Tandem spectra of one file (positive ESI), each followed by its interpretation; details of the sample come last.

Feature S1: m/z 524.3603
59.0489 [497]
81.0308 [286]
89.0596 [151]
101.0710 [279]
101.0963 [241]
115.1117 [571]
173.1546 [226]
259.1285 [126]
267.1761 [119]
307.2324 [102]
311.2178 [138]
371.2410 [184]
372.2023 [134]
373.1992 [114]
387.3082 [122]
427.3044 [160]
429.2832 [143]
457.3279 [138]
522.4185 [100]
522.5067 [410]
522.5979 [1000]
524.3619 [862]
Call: Low-mass fragments fit 115.1117 C7H15O+, 101.0963 C6H13O+, 101.0710 C4H9N2O+, 89.0596 C4H9O2+, 59.0489 C3H7O+. Eluted at 34.8 min.

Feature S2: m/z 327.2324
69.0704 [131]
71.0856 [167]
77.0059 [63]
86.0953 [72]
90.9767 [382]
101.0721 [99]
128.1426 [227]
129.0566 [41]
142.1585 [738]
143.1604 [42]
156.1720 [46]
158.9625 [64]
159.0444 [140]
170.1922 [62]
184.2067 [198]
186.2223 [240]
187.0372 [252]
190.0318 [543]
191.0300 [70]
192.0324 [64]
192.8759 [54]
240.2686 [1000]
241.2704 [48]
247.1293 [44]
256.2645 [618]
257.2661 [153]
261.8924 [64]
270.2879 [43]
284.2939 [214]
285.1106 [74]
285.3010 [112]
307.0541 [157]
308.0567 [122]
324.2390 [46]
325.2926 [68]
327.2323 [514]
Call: Tentative composition C17H36NaO2S+. This ion alone may not settle the call. Eluted at 33.9 min.

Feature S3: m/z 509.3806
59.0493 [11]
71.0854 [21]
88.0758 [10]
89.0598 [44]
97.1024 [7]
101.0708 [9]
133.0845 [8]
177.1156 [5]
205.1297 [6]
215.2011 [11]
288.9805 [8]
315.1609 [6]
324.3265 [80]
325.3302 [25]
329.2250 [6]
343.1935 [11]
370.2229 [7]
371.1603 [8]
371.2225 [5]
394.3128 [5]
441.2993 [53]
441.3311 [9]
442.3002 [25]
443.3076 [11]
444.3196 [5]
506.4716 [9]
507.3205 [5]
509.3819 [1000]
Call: Low-mass fragments fit 101.0708 C4H9N2O+, 89.0598 C4H9O2+, 88.0758 C4H10NO+, 71.0854 C5H11+, 59.0493 C3H7O+. Eluted at 34.8 min.

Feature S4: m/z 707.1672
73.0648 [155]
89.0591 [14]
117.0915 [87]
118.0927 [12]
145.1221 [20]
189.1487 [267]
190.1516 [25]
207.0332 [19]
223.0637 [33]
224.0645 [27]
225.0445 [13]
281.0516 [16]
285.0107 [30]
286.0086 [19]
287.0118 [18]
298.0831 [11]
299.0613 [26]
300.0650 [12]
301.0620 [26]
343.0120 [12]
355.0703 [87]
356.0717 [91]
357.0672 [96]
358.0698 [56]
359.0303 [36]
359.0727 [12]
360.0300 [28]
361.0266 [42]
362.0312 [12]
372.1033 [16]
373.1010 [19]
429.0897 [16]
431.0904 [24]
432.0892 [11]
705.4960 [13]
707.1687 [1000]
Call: Low-mass fragments fit 117.0915 C6H13O2+, 73.0648 C4H9O+. Eluted at 34.8 min.

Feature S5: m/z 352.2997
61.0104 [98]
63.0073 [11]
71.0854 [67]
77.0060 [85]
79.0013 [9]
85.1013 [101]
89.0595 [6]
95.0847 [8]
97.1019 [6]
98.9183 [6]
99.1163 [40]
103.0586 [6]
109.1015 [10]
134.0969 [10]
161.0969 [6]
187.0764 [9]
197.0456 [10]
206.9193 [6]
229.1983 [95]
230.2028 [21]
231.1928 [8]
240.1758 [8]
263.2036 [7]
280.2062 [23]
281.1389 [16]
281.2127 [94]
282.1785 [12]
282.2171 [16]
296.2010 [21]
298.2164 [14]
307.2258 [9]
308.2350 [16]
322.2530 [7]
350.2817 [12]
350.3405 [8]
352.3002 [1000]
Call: Low-mass fragments fit 134.0969 C9H12N+, 109.1015 C8H13+, 99.1163 C7H15+, 97.1019 C7H13+, 89.0595 C4H9O2+, 85.1013 C6H13+, 71.0854 C5H11+. Eluted at 33.8 min.

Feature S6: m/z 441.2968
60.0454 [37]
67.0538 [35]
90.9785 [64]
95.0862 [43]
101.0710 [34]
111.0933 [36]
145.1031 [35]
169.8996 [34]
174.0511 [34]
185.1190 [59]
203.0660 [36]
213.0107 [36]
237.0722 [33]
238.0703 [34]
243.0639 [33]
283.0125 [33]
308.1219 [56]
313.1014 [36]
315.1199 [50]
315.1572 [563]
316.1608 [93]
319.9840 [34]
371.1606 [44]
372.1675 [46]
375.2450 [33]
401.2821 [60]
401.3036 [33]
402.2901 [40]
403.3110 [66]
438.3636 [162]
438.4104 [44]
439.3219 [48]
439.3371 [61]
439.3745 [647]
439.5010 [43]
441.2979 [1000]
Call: Tentative composition C26H42NaO4+. Eluted at 35.1 min.

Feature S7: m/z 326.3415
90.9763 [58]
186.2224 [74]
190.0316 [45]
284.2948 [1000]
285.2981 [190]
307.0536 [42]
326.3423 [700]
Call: C21H44NO+; most likely C21H43NO as [M+H]+. No structure assigned. A better scan would help confirm this. Eluted at 35.1 min.
Fragment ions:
  326.3423 precursor
  284.2948 C18H38NO+
  186.2224 C12H28N+
Structure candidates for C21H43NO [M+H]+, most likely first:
  N-propan-2-yloctadecanamide, CCCCCCCCCCCCCCCCCC(=O)NC(C)C, p=39%
  something else, p=61%

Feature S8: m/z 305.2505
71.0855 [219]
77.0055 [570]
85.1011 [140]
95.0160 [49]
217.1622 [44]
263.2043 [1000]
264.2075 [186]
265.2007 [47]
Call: C17H37O2S+; most likely C17H36O2S as [M+H]+. No structure assigned. Eluted at 34.6 min.
Fragment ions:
  263.2043 C14H31O2S+
  217.1622 C12H25OS+
  95.0160 C2H7O2S+
  85.1011 C6H13+
  77.0055 C2H5OS+
  71.0855 C5H11+
Structure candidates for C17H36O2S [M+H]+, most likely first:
  CCCCCCCCCCCCS(=O)CCOC(C)C (in silico), p=16%
  something else, p=84%

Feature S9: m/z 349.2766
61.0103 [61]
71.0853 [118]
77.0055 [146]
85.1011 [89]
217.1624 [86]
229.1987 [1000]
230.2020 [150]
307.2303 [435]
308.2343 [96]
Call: Losses from the precursor: C3H6 to 307.2303. Low-mass fragments fit 85.1011 C6H13+, 71.0853 C5H11+. Ranked ion formulas (unconfirmed): C19H41O3S+ 0.24. Eluted at 34.1 min.

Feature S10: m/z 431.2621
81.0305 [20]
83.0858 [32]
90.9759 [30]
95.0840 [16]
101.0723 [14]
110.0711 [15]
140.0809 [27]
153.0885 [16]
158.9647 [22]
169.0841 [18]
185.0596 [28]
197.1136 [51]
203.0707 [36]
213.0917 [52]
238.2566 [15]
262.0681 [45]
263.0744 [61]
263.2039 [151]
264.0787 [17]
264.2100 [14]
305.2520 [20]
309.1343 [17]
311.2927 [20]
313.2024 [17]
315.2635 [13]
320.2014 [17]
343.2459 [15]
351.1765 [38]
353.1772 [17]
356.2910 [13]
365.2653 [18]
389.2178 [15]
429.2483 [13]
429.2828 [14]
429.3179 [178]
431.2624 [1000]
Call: Low-mass fragments fit 110.0711 C5H8N3+, 83.0858 C6H11+. Eluted at 34.7 min.

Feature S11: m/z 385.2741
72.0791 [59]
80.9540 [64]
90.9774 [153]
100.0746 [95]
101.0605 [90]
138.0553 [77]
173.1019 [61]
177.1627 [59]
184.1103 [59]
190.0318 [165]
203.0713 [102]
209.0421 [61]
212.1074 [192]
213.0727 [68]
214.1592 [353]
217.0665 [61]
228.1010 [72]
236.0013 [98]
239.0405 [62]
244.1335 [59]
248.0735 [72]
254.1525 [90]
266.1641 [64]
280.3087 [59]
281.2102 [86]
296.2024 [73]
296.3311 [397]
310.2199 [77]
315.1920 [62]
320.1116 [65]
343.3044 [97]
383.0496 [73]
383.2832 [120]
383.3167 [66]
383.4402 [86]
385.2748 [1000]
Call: Low-mass fragments fit 138.0553 C7H8NO2+. Eluted at 33.8 min.

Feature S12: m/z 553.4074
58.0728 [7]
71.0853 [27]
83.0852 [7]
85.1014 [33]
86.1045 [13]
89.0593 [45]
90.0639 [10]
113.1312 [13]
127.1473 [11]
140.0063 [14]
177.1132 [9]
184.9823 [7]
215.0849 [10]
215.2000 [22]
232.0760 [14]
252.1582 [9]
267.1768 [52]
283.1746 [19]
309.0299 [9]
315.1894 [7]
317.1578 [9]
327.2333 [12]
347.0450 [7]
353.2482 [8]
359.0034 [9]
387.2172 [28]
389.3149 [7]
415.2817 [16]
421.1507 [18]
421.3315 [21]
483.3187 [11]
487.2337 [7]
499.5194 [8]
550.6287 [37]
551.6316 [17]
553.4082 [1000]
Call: Low-mass fragments fit 89.0593 C4H9O2+, 85.1014 C6H13+, 83.0852 C6H11+, 71.0853 C5H11+. Eluted at 34.6 min.

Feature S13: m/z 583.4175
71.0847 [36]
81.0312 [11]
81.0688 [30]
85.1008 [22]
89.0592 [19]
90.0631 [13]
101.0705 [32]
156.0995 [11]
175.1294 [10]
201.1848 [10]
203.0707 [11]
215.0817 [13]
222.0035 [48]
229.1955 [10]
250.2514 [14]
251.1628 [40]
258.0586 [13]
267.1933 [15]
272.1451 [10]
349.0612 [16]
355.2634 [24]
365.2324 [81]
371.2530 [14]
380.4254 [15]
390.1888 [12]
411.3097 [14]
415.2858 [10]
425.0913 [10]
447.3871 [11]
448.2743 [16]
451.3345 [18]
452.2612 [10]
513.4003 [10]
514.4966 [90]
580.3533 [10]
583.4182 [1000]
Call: Low-mass fragments fit 101.0705 C4H9N2O+, 89.0592 C4H9O2+, 85.1008 C6H13+. Eluted at 34.1 min.

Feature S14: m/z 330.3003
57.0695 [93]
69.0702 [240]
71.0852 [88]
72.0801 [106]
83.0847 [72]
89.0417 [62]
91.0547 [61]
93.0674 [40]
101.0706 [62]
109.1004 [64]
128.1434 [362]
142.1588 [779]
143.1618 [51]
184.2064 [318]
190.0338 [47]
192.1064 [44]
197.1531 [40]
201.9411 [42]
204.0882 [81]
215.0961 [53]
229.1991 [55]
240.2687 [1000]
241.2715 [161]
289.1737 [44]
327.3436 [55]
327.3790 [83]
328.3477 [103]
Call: C19H40NO3+; most likely C19H39NO3 as [M+H]+. No structure assigned. Eluted at 33.9 min.
Fragment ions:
  240.2687 C16H34N+
  184.2064 C12H26N+
  142.1588 C9H20N+
  128.1434 C8H18N+
  109.1004 C8H13+
  91.0547 C7H7+
  83.0847 C6H11+
  72.0801 C4H10N+
  71.0852 C5H11+
  69.0702 C5H9+
  57.0695 C4H9+

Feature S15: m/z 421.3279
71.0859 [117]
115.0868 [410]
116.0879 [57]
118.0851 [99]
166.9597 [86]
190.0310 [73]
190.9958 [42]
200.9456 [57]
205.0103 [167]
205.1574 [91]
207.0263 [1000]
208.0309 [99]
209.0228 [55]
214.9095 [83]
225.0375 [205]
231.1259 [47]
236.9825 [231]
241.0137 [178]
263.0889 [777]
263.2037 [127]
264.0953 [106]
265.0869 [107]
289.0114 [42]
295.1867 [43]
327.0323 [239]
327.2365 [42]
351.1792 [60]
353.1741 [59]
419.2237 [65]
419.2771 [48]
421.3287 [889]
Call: Low-mass fragments fit 115.0868 C5H11N2O+, 71.0859 C5H11+. Eluted at 34.6 min.

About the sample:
Species: Pseudomonas aeruginosa
Instrument: maXis
Study design: Paired omics dataset of Pseudomonas, Streptomyces and Nocardia strains grown in different media, with medium controls and blanks. Metabolites were profiled by LC-MS for molecular networking.
Preparation in this study: Cultures grown in DMBgly, KsB, MM9 or R4 media; extracts analysed by LC-MS/MS on a maXis qTOF.
Run details: strain: TUEPA; medium: DMBgly
Data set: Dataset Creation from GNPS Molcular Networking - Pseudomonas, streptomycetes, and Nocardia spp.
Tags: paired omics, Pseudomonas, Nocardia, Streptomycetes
